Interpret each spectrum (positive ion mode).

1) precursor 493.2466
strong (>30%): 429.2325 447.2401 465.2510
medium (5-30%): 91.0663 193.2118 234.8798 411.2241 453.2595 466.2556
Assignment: Neutral losses: CO to 465.2510, CH2O2 to 447.2401. Eluted at 4.5 min.

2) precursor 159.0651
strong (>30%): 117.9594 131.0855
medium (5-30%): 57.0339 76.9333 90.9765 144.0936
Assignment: Best ion formula, uncertain: C7H11O4+. This scan alone may not settle the call. Eluted at 4.1 min.

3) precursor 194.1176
strong (>30%): 135.0439 [C8H7O2+ loss of C3H9N] 194.1174 [precursor]
medium (5-30%): 58.0655 [C3H8N+ loss of C8H8O2] 71.9521 112.9783 130.9891
weak (<5%): 52.9969 102.9417 107.0494 111.9678 123.0441 [C7H7O2+ loss of C4H9N] 129.9789
Assignment: C11H16NO2+; most likely C11H16NO2 as [M]+. No structure assigned. Eluted at 3.7 min.
Chance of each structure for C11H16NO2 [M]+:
  48% (4-carboxyphenyl)methyl-trimethylazanium, C[N+](C)(C)Cc1ccc(C(=O)O)cc1
  3% (3-carboxyphenyl)methyl-trimethylazanium, C[N+](C)(C)Cc1cccc(C(=O)O)c1
  49% not listed

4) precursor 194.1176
strong (>30%): 135.0440 [C8H7O2+ loss of C3H9N] 194.1175 [precursor]
medium (5-30%): 58.0656 [C3H8N+ loss of C8H8O2] 71.9521 130.9890
weak (<5%): 107.0490 111.9679 112.9785 133.1014 [C10H13+ loss of CH3NO2] 136.0474 148.9764 152.0699 158.9545
Assignment: C11H16NO2+; most likely C11H16NO2 as [M]+. No structure assigned. Eluted at 3.5 min.
Chance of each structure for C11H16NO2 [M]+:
  48% (4-carboxyphenyl)methyl-trimethylazanium, C[N+](C)(C)Cc1ccc(C(=O)O)cc1
  3% (3-carboxyphenyl)methyl-trimethylazanium, C[N+](C)(C)Cc1cccc(C(=O)O)c1
  49% not listed

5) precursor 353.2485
strong (>30%): 353.2473 [precursor]
medium (5-30%): 93.0700 [C7H9+] 95.0854 [C7H11+] 102.1119 107.0858 [C8H11+] 109.1007 [C8H13+] 119.0857 [C9H11+] 143.0857 [C11H11+] 145.1011 [C11H13+] 211.1487 [C16H19+ loss of C8H14O2] 323.2386 335.2322
weak (<5%): 53.9482
Assignment: Best ion formula, uncertain: C24H33O2+. This scan alone may not settle the call. Eluted at 3.8 min.
Chance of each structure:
  17% 3,12-Diketocholanic acid, CC(CCC(=O)O)C1CCC2C3CCC4CC(=O)CCC4(C)C3CC(=O)C12C as [M+H-2H2O]+
  6% 3-Oxo-5beta-chola-8(14),11-dien-24-oic Acid, CC(CCC(=O)O)C1CCC2=C3CCC4CC(=O)CCC4(C)C3C=CC21C as [M+H-H2O]+
  77% not listed

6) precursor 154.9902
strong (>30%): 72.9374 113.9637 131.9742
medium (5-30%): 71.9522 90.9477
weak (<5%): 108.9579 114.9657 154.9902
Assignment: Likely inorganic or metal-containing ion. Eluted at 3.7 min.

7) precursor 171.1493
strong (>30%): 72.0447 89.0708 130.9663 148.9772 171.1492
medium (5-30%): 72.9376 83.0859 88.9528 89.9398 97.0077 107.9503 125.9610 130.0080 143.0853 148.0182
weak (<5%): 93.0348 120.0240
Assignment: Best ion formula, uncertain: C9H19N2O+. Some main peaks are unassigned, so the spectrum may be mixed. Eluted at 3.5 min.

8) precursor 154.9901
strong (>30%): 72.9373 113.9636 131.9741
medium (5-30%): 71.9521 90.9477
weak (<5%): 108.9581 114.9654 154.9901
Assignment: Likely inorganic or metal-containing ion. Eluted at 4.6 min.

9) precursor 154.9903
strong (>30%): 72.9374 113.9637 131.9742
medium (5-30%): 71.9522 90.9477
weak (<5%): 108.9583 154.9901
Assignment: Likely inorganic or metal-containing ion. Eluted at 3.5 min.

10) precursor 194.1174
strong (>30%): 135.0439 [C8H7O2+ loss of C3H9N] 194.1173 [precursor]
medium (5-30%): 58.0655 [C3H8N+ loss of C8H8O2] 71.9521 112.9782 130.9887
weak (<5%): 80.8857 107.0490 111.9680 135.1173 136.0478 137.0208 189.0430
Assignment: C11H16NO2+; most likely C11H16NO2 as [M]+. No structure assigned. Eluted at 4.3 min.
Chance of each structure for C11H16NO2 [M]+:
  48% (4-carboxyphenyl)methyl-trimethylazanium, C[N+](C)(C)Cc1ccc(C(=O)O)cc1
  3% (3-carboxyphenyl)methyl-trimethylazanium, C[N+](C)(C)Cc1cccc(C(=O)O)c1
  49% not listed

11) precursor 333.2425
strong (>30%): 107.0856 [C8H11+] 333.2420 [precursor]
medium (5-30%): 53.9971 81.0700 [C6H9+] 119.0854 [C9H11+] 121.1013 [C9H13+] 131.1433 [C8H19O+] 133.1024 147.1166 [C11H15+ loss of C10H18O3] 149.1325 [C11H17+ loss of C10H16O3] 159.1180 214.2121 255.1089 269.2270 [C20H29+ loss of CH2O2 + H2O] 274.1254 315.2312 [C21H31O2+ loss of H2O]
Assignment: Tentatively Alfaxalone, CC(=O)C1CCC2C3CCC4CC(O)CCC4(C)C3C(=O)CC12C or a related isomer (C21H32O3, [M+H]+). Eluted at 3.5 min.
Chance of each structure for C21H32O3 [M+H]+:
  34% Alfaxalone, CC(=O)C1CCC2C3CCC4CC(O)CCC4(C)C3C(=O)CC12C
  7% C=CC1(C)C=C2CCC3C(C)(CCC(O)C3(C)C(=O)OC)C2CC1
  5% CC(=O)C1CCC2C3CCC4CCC(O)CC4(C)C3C(=O)CC12C
  54% not listed

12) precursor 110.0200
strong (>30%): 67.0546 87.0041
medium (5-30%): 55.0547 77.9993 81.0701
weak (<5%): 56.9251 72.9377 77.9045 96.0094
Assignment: Likely magnesium adduct ion: MgC2H4N3O+. This scan alone may not settle the call. Eluted at 3.6 min.

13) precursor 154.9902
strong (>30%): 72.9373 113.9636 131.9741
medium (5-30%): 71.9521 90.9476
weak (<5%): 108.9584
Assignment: Likely inorganic or metal-containing ion. Eluted at 4.1 min.

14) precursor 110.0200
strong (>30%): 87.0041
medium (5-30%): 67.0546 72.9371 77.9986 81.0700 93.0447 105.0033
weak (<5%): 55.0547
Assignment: Likely magnesium adduct ion: MgC2H4N3O+. This scan alone may not settle the call. Eluted at 3.8 min.

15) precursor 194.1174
strong (>30%): 135.0439 [C8H7O2+ loss of C3H9N] 194.1174 [precursor]
medium (5-30%): 58.0656 [C3H8N+ loss of C8H8O2] 71.9521 112.9784 130.9892
weak (<5%): 64.9346 86.8759 93.0695 107.0491 111.9683 117.0697 117.1001 129.9787 131.9776 136.0474 166.8830
Assignment: C11H16NO2+; most likely C11H16NO2 as [M]+. No structure assigned. Eluted at 3.9 min.
Chance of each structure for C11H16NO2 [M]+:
  48% (4-carboxyphenyl)methyl-trimethylazanium, C[N+](C)(C)Cc1ccc(C(=O)O)cc1
  3% (3-carboxyphenyl)methyl-trimethylazanium, C[N+](C)(C)Cc1cccc(C(=O)O)c1
  49% not listed

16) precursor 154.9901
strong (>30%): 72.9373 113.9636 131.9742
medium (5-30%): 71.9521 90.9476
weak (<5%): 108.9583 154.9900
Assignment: Likely inorganic or metal-containing ion. Eluted at 4.3 min.

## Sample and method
Source: Rattus
Mass spectrometer: Q Exactive
Study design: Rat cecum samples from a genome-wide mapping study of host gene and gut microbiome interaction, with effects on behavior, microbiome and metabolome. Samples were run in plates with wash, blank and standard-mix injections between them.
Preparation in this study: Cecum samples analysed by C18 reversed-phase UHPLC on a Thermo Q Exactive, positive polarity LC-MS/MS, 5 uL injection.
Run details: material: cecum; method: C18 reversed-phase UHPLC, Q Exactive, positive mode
Data set: SEED - Rat Cecum
